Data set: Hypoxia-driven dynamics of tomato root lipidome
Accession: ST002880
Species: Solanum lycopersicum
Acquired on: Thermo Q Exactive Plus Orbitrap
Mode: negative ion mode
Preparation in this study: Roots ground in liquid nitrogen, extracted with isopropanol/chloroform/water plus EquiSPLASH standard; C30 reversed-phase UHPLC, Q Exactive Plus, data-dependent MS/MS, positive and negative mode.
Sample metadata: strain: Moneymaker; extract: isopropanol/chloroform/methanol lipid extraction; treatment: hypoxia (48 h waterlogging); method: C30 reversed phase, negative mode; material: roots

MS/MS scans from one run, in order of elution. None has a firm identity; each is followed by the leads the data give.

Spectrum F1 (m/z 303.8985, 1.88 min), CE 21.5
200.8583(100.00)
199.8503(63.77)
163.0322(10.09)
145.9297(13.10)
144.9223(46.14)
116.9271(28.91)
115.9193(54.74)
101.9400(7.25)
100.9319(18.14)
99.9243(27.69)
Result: Likely inorganic or metal-containing ion.

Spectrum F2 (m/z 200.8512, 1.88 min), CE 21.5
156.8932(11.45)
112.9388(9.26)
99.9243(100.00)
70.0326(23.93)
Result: Likely inorganic or metal-containing ion. This scan alone may not settle the call. The spectrum may be mixed.

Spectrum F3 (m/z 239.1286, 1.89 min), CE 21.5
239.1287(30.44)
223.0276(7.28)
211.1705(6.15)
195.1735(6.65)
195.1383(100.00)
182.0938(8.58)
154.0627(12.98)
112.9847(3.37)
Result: Ion formula probably C13H19O4-. This scan alone may not settle the call.
Peak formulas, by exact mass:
239.1287 C13H19O4- precursor
195.1383 C12H19O2- (CO2 lost)
154.0627 C8H10O3-•

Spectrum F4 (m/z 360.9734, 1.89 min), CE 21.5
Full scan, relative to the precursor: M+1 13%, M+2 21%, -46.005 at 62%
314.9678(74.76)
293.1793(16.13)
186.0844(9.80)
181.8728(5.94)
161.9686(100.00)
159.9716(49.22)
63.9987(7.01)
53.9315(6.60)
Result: Likely inorganic or metal-containing ion.

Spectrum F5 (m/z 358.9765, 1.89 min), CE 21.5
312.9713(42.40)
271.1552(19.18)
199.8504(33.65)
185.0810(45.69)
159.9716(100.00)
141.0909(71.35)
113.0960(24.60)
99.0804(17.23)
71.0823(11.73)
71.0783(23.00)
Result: Ion formula probably C14H10Cl3N2O3-. The spectrum may be mixed.

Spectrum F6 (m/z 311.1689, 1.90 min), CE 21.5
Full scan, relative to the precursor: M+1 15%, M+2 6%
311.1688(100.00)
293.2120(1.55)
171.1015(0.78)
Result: Ion formula probably C17H27O3S-. This scan alone may not settle the call.

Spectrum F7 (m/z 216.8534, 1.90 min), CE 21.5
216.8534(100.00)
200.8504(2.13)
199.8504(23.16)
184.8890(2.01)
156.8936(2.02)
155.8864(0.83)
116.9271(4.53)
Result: Likely inorganic or metal-containing ion.

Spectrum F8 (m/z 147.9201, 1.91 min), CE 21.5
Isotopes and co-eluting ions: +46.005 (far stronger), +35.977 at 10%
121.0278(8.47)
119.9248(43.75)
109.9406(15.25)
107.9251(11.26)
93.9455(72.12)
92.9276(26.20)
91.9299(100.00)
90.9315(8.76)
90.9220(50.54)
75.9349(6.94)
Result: Likely inorganic or metal-containing ion.
